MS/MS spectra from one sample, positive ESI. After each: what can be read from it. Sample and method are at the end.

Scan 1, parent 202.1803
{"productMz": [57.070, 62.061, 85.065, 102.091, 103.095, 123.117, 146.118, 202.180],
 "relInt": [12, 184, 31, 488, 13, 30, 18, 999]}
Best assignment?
[M+H]+ of C11H23NO2, probably 4-Hydroxy-1-(2-hydroxyethyl)-2,2,6,6-tetramethylpiperidine, CC1(C)CC(O)CC(C)(C)N1CCO. Likely class: Piperidines. RT = 0.3 min.
Ranked candidates for C11H23NO2 [M+H]+: 4-Hydroxy-1-(2-hydroxyethyl)-2,2,6,6-tetramethylpiperidine, CC1(C)CC(O)CC(C)(C)N1CCO: 0.78 | 1-(2-hydroxyethyl)-2,2,5,6-tetramethylpiperidin-4-ol, CC1C(O)CC(C)(C)N(CCO)C1C: 0.04 | 1-(2-hydroxyethyl)-2,2,5,5-tetramethylpiperidin-4-ol, CC1(C)CN(CCO)C(C)(C)CC1O: 0.04 | not listed: 0.14
Annotated peaks: 202.180 C11H24NO2+ precursor | 123.117 C9H15+ (loss of C2H9NO2) | 102.091 C5H12NO+ (loss of C6H12O) | 85.065 C5H9O+ (loss of C6H15NO) | 62.061 C2H8NO+ (loss of C9H16O)

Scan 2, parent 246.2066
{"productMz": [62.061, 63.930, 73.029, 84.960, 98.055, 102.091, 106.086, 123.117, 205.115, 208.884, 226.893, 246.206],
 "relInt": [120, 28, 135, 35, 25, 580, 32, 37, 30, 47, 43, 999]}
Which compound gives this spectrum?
Tentatively CC1(C)CC(OCCO)CC(C)(C)N1CCO (C13H27NO3, [M+H]+). RT = 0.4 min.
Ranked candidates for C13H27NO3 [M+H]+: CC1(C)CC(OCCO)CC(C)(C)N1CCO: 0.70 | 1,3-bis(2-hydroxyethyl)-2,2,6,6-tetramethylpiperidin-4-ol, CC1(C)CC(O)C(CCO)C(C)(C)N1CCO: 0.03 | not listed: 0.27
Annotated peaks: 246.206 C13H28NO3+ precursor | 123.117 C9H15+ (loss of C4H13NO3) | 106.086 C4H12NO2+ (loss of C9H16O) | 102.091 C5H12NO+ (loss of C8H16O2) | 73.029 C3H5O2+ (loss of C10H23NO) | 62.061 C2H8NO+ (loss of C11H20O2)

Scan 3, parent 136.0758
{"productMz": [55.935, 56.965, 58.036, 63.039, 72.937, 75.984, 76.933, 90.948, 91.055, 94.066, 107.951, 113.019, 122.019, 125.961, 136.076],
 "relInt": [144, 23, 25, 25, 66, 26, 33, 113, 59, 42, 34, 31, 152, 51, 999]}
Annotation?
Ion formula C8H10NO+; adduct and structure open. RT = 0.4 min

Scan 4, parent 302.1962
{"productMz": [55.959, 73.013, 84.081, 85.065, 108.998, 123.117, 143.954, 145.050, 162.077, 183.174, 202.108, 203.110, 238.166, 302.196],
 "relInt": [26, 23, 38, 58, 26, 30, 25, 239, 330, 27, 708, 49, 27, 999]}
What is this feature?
[M+H]+ of C15H27NO5, probably CC1(C)CC(O)CC(C)(C)N1CCOC(=O)CCC(=O)O. RT = 0.5 min.
Ranked candidates for C15H27NO5 [M+H]+: CC1(C)CC(O)CC(C)(C)N1CCOC(=O)CCC(=O)O: 0.72 | not listed: 0.28
Annotated peaks: 302.196 C15H28NO5+ precursor | 202.108 C9H16NO4+ (loss of C6H12O) | 162.077 C6H12NO4+ (loss of C9H16O) | 145.050 C6H9O4+ (*CCOC(=O)CCC(=O)O) | 123.117 C9H15+ (loss of C6H13NO5) | 85.065 C5H9O+ | 84.081 C5H10N+ tetrahydropyridinium (piperidine type)

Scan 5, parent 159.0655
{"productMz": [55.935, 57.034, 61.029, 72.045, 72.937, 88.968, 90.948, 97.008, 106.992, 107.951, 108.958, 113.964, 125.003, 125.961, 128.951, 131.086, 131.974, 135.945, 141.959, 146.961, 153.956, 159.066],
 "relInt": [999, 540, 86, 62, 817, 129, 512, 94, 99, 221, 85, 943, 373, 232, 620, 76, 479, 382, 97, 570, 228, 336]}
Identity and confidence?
Best ion formula, uncertain: C7H11O4+. A better scan would help confirm this. Much of the strong signal is not assigned to this ion. RT = 0.5 min

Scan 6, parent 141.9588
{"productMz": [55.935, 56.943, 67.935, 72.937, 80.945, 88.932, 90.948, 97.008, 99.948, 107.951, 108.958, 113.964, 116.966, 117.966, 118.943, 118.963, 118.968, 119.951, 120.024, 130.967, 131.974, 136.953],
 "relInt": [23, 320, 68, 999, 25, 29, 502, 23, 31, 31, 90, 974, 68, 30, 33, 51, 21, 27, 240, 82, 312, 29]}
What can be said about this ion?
Likely inorganic or metal-containing ion. RT = 0.5 min

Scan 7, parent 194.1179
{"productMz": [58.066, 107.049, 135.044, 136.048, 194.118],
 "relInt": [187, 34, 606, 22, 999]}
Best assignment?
Tentatively (4-carboxyphenyl)methyl-trimethylazanium, C[N+](C)(C)Cc1ccc(C(=O)O)cc1 (C11H16NO2, [M]+). RT = 0.6 min.
Ranked candidates for C11H16NO2 [M]+: (4-carboxyphenyl)methyl-trimethylazanium, C[N+](C)(C)Cc1ccc(C(=O)O)cc1: 0.58 | (3-carboxyphenyl)methyl-trimethylazanium, C[N+](C)(C)Cc1cccc(C(=O)O)c1: 0.06 | not listed: 0.36
Annotated peaks: 194.118 C11H16NO2+ precursor | 135.044 C8H7O2+ (loss of C3H9N) | 107.049 C7H7O+ (loss of C4H9NO) | 58.066 C3H8N+ (loss of C8H8O2)

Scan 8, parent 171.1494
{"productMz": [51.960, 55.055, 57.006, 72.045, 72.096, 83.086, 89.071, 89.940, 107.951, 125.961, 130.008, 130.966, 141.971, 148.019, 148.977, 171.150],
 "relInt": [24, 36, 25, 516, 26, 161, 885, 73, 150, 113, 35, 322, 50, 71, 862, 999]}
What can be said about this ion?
Tentatively 3-Cyclohexyl-1,1-dimethylurea, CN(C)C(=O)NC1CCCCC1 (C9H18N2O, [M+H]+). RT = 0.6 min.
Ranked candidates for C9H18N2O [M+H]+: 3-Cyclohexyl-1,1-dimethylurea, CN(C)C(=O)NC1CCCCC1: 0.60 | not listed: 0.40
Annotated peaks: 171.150 C9H19N2O+ precursor | 89.071 C3H9N2O+ (loss of C6H10) | 83.086 C6H11+ (loss of C3H8N2O) | 72.045 C3H6NO+ (loss of C6H13N) | 55.055 C4H7+ (loss of C5H12N2O)

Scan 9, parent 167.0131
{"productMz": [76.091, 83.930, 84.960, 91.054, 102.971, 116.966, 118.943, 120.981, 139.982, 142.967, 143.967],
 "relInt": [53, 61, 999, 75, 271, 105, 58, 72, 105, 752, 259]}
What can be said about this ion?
Likely inorganic or metal-containing ion. A better scan would help confirm this. RT = 0.6 min

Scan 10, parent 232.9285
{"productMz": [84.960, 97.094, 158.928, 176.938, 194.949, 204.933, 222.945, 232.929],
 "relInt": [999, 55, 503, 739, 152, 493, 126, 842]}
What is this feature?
Likely inorganic or metal-containing ion. RT = 0.6 min

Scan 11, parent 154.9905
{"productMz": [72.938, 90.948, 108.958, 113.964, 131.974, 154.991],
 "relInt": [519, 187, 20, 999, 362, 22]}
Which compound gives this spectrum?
Likely inorganic or metal-containing ion. RT = 0.6 min

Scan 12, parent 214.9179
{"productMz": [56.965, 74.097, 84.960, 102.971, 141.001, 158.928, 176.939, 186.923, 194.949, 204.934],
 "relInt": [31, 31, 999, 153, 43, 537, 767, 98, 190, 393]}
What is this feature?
Likely inorganic or metal-containing ion. RT = 0.6 min

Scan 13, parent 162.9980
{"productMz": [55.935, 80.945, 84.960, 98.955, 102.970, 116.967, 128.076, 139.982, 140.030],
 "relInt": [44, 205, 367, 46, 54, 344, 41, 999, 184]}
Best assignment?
Likely inorganic or metal-containing ion. RT = 0.7 min

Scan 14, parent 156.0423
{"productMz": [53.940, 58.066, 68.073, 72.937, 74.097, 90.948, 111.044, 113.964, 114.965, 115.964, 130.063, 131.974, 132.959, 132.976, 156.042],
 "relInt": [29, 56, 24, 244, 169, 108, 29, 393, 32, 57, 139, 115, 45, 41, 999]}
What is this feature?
Ion formula C8H7NNaO+; adduct and structure open. This ion alone may not settle the call. RT = 0.7 min

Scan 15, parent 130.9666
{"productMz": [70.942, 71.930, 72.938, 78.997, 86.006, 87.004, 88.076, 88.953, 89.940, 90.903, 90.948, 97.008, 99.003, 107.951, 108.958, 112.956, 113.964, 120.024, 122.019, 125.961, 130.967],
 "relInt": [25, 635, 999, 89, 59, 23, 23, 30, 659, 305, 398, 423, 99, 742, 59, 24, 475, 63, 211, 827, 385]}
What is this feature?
Likely iron adduct ion: FeC2H5NO2+. RT = 0.8 min

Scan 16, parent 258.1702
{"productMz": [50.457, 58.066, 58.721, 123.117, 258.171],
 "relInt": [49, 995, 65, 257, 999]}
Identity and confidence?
Best ion formula, uncertain: C13H24NO4+. RT = 0.8 min.
Annotated peaks: 258.171 C13H24NO4+ precursor | 123.117 C9H15+ (loss of C4H9NO4) | 58.066 C3H8N+

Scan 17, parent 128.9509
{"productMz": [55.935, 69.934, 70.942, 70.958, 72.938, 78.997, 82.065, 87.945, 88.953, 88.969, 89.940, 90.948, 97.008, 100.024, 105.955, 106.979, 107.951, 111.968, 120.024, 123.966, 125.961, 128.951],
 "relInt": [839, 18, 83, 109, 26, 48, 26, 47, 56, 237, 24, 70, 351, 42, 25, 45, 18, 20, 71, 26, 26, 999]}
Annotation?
Likely inorganic or metal-containing ion. RT = 0.8 min

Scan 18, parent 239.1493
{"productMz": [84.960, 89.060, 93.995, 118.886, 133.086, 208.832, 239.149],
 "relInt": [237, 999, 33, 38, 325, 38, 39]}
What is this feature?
Tentatively pentaethylene glycol, OCCOCCOCCOCCOCCO (C10H22O6, [M+H]+). Likely class: Organooxygen compounds. RT = 0.9 min.
Ranked candidates for C10H22O6 [M+H]+: pentaethylene glycol, OCCOCCOCCOCCOCCO: 0.59 | not listed: 0.41
Annotated peaks: 239.149 C10H23O6+ precursor | 133.086 C6H13O3+ (loss of C4H10O3) | 89.060 C4H9O2+ (loss of C6H14O4)

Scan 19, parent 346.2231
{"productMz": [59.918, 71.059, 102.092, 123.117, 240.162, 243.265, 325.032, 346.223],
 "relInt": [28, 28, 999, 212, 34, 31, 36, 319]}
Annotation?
Best ion formula, uncertain: C17H32NO6+. A better scan would help confirm this. RT = 1.0 min.
Annotated peaks: 346.223 C17H32NO6+ precursor | 123.117 C9H15+ | 102.092 C5H12NO+

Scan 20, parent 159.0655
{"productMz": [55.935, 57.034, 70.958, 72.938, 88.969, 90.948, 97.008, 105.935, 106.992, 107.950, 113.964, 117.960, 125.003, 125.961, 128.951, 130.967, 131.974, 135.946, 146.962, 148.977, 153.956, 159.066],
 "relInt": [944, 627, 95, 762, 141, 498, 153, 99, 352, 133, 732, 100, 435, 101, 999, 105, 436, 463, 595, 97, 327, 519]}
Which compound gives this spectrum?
Best ion formula, uncertain: C7H11O4+. A better scan would help confirm this. Much of the strong signal is not assigned to this ion. RT = 1.0 min

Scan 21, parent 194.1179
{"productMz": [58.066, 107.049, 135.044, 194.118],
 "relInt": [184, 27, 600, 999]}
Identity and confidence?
Tentatively (4-carboxyphenyl)methyl-trimethylazanium, C[N+](C)(C)Cc1ccc(C(=O)O)cc1 (C11H16NO2, [M]+). RT = 1.1 min.
Ranked candidates for C11H16NO2 [M]+: (4-carboxyphenyl)methyl-trimethylazanium, C[N+](C)(C)Cc1ccc(C(=O)O)cc1: 0.58 | (3-carboxyphenyl)methyl-trimethylazanium, C[N+](C)(C)Cc1cccc(C(=O)O)c1: 0.06 | not listed: 0.36
Annotated peaks: 194.118 C11H16NO2+ precursor | 135.044 C8H7O2+ (loss of C3H9N) | 107.049 C7H7O+ (loss of C4H9NO) | 58.066 C3H8N+ (loss of C8H8O2)

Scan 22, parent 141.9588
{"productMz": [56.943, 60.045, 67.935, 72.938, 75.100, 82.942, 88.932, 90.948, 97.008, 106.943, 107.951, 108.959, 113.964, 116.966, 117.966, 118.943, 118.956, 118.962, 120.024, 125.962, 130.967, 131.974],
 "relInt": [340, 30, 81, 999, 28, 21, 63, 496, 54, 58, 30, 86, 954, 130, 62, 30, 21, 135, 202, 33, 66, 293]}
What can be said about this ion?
Likely inorganic or metal-containing ion. RT = 1.1 min

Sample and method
Acquired on: Q Exactive
Run type: blank
Project: SEED - Saliva Dataset
